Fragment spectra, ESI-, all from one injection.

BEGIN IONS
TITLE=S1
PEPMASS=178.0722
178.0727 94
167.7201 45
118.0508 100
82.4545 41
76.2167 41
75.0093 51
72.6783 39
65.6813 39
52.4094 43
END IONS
The ion is C6H12NO5-. A better scan would help confirm this. Some main peaks are unassigned, so the spectrum may be mixed. The spectrum may be mixed. Eluted at 250 s. CE 30.

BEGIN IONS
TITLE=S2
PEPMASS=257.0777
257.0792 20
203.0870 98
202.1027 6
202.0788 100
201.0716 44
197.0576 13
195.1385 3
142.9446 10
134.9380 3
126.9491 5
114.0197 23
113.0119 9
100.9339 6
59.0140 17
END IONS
Tentative composition C10H13N2O6-. Some main peaks are unassigned, so the spectrum may be mixed. The spectrum may be mixed. Eluted at 262 s. CE 40.

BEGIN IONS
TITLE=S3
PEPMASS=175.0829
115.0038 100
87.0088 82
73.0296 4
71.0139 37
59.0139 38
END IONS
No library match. No confident formula. The spectrum may be mixed. Eluted at 259 s. CE 40.

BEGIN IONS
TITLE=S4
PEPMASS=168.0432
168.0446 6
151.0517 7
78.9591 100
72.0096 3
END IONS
Likely formula C4H12NO4P ([M-H]-, ion C4H11NO4P-). Eluted at 263 s. CE 40.
Peak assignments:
168.0446 C4H11NO4P- (precursor)
78.9591 O3P- loss of C4H11NO
Chance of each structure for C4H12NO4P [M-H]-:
0.14 Demanyl phosphate, CN(C)CCOP(=O)(O)O
0.86 not listed

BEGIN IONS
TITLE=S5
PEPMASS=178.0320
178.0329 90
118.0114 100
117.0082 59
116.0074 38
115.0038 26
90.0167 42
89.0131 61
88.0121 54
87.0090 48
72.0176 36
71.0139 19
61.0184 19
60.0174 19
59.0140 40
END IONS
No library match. No confident formula. Precursor loses C2H4O2 to 118.0114. Eluted at 259 s. CE 40.

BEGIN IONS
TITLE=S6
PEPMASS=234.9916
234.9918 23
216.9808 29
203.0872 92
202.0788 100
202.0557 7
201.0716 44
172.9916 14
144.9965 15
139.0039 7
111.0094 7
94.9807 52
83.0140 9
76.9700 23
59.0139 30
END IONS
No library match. No confident formula. Precursor loses H2O to 216.9808. Low-mass fragments fit 83.0140 C4H3O2-, 59.0139 C2H3O2-. Eluted at 259 s. CE 40.

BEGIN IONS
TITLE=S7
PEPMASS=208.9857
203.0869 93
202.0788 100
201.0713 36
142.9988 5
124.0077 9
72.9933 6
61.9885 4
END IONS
The ion is C6H6ClO6-. This ion alone may not settle the call. Some main peaks are unassigned, so the spectrum may be mixed. The spectrum may be mixed. Eluted at 256 s. CE 40.

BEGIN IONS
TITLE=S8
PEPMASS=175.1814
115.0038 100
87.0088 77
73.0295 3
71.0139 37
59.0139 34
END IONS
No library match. No confident formula. The spectrum may be mixed. Eluted at 260 s. CE 40.

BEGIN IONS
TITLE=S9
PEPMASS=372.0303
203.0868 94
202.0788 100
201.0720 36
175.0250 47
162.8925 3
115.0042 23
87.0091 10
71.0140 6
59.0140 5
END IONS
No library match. No confident formula. Low-mass fragments fit 115.0042 C4H3O4-, 87.0091 C3H3O3-, 71.0140 C3H3O2-. Eluted at 260 s. CE 40.

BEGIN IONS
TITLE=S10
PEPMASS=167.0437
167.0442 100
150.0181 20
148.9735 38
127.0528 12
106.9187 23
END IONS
Tentative composition C5H8N2NaO3-. This ion alone may not settle the call. Eluted at 261 s. CE 40.

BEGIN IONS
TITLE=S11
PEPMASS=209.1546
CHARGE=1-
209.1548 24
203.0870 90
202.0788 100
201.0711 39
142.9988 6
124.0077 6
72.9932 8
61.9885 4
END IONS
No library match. No confident formula. The spectrum may be mixed. Eluted at 256 s. CE 40.

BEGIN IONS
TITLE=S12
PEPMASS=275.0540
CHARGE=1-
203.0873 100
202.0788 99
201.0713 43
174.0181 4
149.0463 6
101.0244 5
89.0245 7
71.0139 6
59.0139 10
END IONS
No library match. Candidate ion formulas, none certain: C18H11OS- 0.12. Low-mass fragments fit 101.0244 C4H5O3-, 89.0245 C3H5O3-, 71.0139 C3H3O2-, 59.0139 C2H3O2-. Eluted at 253 s. CE 40.

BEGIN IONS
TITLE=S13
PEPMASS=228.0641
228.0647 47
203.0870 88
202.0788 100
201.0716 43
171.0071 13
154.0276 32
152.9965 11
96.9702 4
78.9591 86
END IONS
The ion is C6H15NO6P-. Some main peaks are unassigned, so the spectrum may be mixed. Eluted at 253 s. CE 40.

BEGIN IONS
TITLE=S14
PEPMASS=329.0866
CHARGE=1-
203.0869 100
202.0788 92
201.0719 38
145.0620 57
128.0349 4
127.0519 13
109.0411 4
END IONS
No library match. Candidate ion formulas, none certain: C13H12F3N4O3- 0.63. If right, neutral C13H13F3N4O3, [M-H]-. Under C13H12F3N4O3-: fragments: 145.0620 C5H9N2O3-, 128.0349 C5H6NO3-. Eluted at 261 s. CE 40.

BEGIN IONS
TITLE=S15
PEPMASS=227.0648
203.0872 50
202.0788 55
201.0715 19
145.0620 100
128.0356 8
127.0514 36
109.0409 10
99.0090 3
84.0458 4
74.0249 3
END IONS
Likely alanyl-L-alanine, CC(N)C(=O)NC(C)C(=O)O or a close isomer (C6H12N2O3, [M-H+HCOONa]-). This ion alone may not settle the call. Eluted at 257 s. CE 40.
Peak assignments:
145.0620 C5H9N2O3- loss of C2H3NaO2
128.0356 C5H6NO3- loss of C2H6NNaO2
127.0514 C5H7N2O2-
109.0409 C5H5N2O-

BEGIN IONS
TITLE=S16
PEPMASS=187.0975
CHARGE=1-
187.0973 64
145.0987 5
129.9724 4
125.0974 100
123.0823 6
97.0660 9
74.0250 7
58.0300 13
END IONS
[M-H]- of C9H16O4, probably Azelaic acid, O=C(O)CCCCCCCC(=O)O. Eluted at 256 s. CE 40.
Peak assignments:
187.0973 C9H15O4- (precursor)
125.0974 C8H13O- loss of CH2O3
123.0823 C8H11O- loss of CH2O2 + H2O
97.0660 C6H9O- loss of C3H6O3
Chance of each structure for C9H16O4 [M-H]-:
0.89 Azelaic acid, O=C(O)CCCCCCCC(=O)O
0.11 not listed

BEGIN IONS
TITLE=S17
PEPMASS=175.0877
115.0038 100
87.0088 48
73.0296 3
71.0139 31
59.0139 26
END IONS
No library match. No confident formula. The spectrum may be mixed. Eluted at 257 s. CE 30.

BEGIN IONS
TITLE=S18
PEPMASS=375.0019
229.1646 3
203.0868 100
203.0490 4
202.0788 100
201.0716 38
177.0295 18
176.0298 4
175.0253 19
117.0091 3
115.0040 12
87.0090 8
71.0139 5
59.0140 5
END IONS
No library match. Candidate ion formulas, none certain: C19H13Cl2O2S- 0.37; C16H13BrClN4- 0.31. Low-mass fragments fit 115.0040 C4H3O4-, 87.0090 C3H3O3-, 71.0139 C3H3O2-, 59.0140 C2H3O2-. The spectrum may be mixed. Eluted at 260 s. CE 40.

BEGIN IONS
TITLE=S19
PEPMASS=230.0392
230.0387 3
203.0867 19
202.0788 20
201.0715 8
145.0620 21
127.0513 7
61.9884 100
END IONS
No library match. No confident formula. Eluted at 262 s. CE 40.

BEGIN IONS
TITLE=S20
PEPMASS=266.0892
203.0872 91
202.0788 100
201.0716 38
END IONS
Tentative composition C10H12N5O4-. Some main peaks are unassigned, so the spectrum may be mixed. The spectrum may be mixed. Eluted at 256 s. CE 50.

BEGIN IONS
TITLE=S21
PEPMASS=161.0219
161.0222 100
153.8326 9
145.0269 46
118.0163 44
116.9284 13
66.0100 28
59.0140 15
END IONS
Tentative composition C5HN6O-. Eluted at 260 s. CE 40.

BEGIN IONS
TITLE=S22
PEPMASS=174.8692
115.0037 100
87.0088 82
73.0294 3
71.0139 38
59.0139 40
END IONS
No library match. No confident formula. The spectrum may be mixed. Eluted at 261 s. CE 40.

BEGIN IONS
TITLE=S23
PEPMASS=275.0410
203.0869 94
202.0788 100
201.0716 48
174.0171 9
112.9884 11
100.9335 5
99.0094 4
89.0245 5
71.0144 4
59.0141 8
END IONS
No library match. No confident formula. Low-mass fragments fit 59.0141 C2H3O2-. The spectrum may be mixed. Eluted at 255 s. CE 40.

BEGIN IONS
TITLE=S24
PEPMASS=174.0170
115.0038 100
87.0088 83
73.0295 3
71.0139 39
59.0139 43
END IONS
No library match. No confident formula. Low-mass fragments fit 115.0038 C4H3O4-, 71.0139 C3H3O2-, 59.0139 C2H3O2-. Eluted at 260 s. CE 40.

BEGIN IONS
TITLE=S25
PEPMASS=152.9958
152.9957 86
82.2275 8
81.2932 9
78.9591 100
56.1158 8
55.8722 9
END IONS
Likely formula C3H9O6P ([M-H-H2O]-, ion C3H6O5P-). This ion alone may not settle the call. Eluted at 259 s. CE 40.
Peak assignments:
152.9957 C3H6O5P- (precursor)
78.9591 O3P- loss of C3H6O2

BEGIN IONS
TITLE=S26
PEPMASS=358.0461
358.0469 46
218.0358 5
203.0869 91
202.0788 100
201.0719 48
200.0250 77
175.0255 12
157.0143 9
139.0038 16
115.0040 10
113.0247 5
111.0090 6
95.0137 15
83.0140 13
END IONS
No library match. No confident formula. Low-mass fragments fit 157.0143 C6H5O5-, 115.0040 C4H3O4-, 113.0247 C5H5O3-, 111.0090 C5H3O3-, 95.0137 C5H3O2-, 83.0140 C4H3O2-. Eluted at 259 s. CE 40.

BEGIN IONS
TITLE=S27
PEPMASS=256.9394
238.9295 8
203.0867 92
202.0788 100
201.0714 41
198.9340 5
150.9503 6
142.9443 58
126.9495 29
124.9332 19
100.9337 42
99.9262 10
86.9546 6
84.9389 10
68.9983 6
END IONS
Likely inorganic or metal-containing ion. Eluted at 258 s. CE 40.

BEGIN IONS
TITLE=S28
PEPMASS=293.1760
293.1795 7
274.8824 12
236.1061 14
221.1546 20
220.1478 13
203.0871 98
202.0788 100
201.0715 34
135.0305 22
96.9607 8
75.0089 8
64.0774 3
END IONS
Tentative composition C17H25O4-. Some main peaks are unassigned, so the spectrum may be mixed. The spectrum may be mixed. Eluted at 252 s. CE 40.

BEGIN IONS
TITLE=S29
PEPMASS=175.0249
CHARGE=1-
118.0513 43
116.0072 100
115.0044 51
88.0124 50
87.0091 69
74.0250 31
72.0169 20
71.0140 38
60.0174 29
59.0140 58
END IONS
The ion is C6H7O6-. A better scan would help confirm this. Some main peaks are unassigned, so the spectrum may be mixed. Eluted at 251 s. CE 40.

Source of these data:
Mass spectrometer: Thermo Orbitrap Exploris 120
This injection: run type: pooled QC; chromatography: HILIC; Premier ZHILIC column (2.1 × 100 mm, 1.7 μm); material: Colon
Study: In Vivo Metabolic Flux Analysis of Glycolysis and the Pentose Phosphate Pathway Using U-¹³C-Glucose Stable Isotope Tracing
Repository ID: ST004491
